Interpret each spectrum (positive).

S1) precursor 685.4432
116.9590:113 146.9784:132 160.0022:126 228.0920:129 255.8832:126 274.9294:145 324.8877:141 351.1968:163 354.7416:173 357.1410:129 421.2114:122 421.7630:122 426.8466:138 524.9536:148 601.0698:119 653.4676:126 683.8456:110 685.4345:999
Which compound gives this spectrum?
Best ion formula, uncertain: C42H63NaO4P+. This ion alone may not settle the call. Some main peaks are unassigned, so the spectrum may be mixed. Retention time: 5.9 min.

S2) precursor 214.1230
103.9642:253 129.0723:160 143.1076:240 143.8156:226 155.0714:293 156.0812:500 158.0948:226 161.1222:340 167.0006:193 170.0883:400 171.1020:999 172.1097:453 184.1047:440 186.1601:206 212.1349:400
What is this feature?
Best ion formula, uncertain: C14H16NO+. Some main peaks are unassigned, so the spectrum may be mixed. Retention time: 4.5 min.

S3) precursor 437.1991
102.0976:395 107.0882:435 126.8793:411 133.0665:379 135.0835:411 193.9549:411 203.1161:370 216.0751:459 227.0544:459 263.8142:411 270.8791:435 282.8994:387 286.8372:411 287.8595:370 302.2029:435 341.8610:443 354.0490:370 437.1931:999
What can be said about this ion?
Best ion formula, uncertain: C24H30NaO6+. This ion alone may not settle the call. Some main peaks are unassigned, so the spectrum may be mixed. Retention time: 5.5 min.

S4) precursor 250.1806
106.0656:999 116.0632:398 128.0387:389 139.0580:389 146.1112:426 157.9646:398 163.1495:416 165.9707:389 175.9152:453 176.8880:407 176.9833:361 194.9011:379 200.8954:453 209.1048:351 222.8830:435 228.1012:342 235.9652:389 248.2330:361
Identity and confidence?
Best ion formula, uncertain: C15H24NO2+. Some main peaks are unassigned, so the spectrum may be mixed. Retention time: 5.0 min.

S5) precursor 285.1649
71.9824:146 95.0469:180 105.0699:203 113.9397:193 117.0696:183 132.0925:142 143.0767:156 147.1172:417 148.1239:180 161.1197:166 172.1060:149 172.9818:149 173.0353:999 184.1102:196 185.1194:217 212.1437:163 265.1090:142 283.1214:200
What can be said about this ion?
Ion formula C15H26O3P+; adduct and structure open. A better scan would help confirm this. Retention time: 5.8 min.

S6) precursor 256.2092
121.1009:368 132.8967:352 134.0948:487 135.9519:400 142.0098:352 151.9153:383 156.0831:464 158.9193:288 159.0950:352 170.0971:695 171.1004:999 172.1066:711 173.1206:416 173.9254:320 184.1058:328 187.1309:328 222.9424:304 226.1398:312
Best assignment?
Best ion formula, uncertain: C18H26N+. A better scan would help confirm this. Some main peaks are unassigned, so the spectrum may be mixed. Retention time: 5.8 min.

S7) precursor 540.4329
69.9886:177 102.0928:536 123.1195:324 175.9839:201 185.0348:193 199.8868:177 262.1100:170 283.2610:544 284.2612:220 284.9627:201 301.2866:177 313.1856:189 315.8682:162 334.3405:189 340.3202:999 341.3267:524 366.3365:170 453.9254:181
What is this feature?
Best ion formula, uncertain: C31H58NO6+. A better scan would help confirm this. Retention time: 6.1 min.

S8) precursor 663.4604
187.1500:113 327.1230:127 359.2475:122 361.2496:118 383.1364:272[C22H24O4P+] 384.1495:149 439.2042:419[C26H32O4P+] 440.2096:328 475.9095:115 495.2646:999[C30H40O4P+] 496.2646:350 499.4396:127 524.7314:137 551.3366:335 552.3362:122 607.3741:176 607.4292:140[C39H60O3P+ (C3H4O lost)] 608.4100:196
What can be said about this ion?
Best ion formula, uncertain: C42H64O4P+. A better scan would help confirm this. Confidence 0.83. Retention time: 5.8 min.
Possible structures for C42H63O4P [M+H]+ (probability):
  Tris(2,4-di-tert-butylphenyl)phosphate, CC(C)(C)c1ccc(OP(=O)(Oc2ccc(C(C)(C)C)cc2C(C)(C)C)Oc2ccc(C(C)(C)C)cc2C(C)(C)C)c(C(C)(C)C)c1 (16%)
  something else (84%)

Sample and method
MS platform: maXis
Sample metadata: dose: 10 µM; run type: standard; extract: methanol
Dataset: NIH Pharmacologically Active Library
